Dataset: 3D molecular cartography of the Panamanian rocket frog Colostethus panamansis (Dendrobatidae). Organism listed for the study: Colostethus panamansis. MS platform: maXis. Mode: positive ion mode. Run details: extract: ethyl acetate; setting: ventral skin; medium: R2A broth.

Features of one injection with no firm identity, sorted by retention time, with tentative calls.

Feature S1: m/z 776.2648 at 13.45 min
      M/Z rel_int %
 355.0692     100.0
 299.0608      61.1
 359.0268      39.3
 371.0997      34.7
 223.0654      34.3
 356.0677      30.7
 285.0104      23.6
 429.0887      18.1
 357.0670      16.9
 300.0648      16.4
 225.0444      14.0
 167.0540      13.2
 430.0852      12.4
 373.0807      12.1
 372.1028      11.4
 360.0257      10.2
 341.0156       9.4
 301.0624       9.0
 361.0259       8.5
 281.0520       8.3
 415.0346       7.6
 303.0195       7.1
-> Likely siloxane background ion. A better scan would help confirm this. Confidence 0.85.

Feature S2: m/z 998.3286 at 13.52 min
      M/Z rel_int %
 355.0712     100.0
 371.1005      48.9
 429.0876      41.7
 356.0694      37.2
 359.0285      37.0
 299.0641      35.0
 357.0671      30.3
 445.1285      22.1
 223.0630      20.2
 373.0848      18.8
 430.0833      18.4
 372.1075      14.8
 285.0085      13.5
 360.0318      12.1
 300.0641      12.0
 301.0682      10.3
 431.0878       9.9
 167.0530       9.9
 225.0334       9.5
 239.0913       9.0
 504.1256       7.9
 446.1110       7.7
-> Likely siloxane background ion. Confidence 0.95.

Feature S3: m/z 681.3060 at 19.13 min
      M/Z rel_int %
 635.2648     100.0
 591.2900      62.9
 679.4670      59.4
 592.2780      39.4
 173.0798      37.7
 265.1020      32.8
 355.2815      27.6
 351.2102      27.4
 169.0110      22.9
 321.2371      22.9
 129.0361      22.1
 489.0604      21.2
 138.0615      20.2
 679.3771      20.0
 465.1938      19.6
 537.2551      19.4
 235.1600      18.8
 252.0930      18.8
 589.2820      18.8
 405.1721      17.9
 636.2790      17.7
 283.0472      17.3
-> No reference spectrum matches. Formula: undetermined. Mass differences fit CH3NO to 636.2790, C2H6O to 635.2648.

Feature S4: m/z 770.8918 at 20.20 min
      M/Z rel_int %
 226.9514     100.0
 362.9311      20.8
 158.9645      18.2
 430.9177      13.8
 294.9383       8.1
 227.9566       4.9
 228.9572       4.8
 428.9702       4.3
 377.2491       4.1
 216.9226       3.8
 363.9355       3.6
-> Probably not a sample metabolite as such: salt cluster ion, C12H22O20P2Na8K+. Confidence 0.59.
